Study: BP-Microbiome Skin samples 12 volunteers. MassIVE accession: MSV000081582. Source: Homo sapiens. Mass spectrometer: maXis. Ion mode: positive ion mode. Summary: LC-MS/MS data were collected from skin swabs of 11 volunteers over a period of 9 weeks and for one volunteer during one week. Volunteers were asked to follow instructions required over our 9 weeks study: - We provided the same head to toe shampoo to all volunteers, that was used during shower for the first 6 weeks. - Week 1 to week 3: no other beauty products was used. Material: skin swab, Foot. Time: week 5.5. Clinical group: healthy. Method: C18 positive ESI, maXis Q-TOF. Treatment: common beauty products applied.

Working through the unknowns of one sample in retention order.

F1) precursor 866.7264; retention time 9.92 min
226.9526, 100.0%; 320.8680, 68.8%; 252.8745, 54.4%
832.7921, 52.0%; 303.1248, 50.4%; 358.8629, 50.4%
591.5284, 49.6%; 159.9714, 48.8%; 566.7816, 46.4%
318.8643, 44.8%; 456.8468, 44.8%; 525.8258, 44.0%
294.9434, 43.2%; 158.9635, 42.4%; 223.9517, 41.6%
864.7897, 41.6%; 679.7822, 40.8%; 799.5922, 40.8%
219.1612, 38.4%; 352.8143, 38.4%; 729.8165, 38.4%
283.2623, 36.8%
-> Best ion formula, uncertain: C55H96NO6+. Much of the strong signal is not assigned to this ion.

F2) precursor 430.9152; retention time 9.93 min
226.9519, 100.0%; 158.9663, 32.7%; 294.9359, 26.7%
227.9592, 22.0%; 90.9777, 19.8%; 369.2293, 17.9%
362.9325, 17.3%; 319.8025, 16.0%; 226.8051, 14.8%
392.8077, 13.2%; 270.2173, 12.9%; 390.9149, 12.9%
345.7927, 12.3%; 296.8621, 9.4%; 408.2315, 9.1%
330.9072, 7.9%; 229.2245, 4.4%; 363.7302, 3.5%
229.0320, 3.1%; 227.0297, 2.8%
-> Likely inorganic or metal-containing ion. A better scan would help confirm this. Confidence 0.78.

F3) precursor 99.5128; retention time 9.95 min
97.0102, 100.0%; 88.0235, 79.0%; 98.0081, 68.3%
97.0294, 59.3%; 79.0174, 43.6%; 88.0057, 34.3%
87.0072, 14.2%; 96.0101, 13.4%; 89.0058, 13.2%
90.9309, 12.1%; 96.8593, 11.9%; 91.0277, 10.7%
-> No confident match or formula.

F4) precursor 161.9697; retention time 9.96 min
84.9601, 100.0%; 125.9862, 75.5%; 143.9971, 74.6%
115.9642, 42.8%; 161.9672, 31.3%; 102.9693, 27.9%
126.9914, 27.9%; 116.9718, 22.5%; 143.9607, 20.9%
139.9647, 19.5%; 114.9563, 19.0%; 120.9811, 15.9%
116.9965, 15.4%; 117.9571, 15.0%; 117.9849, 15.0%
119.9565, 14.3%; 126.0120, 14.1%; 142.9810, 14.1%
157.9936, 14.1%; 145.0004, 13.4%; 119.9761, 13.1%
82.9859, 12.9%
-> Likely inorganic or metal-containing ion. Confidence 0.80.
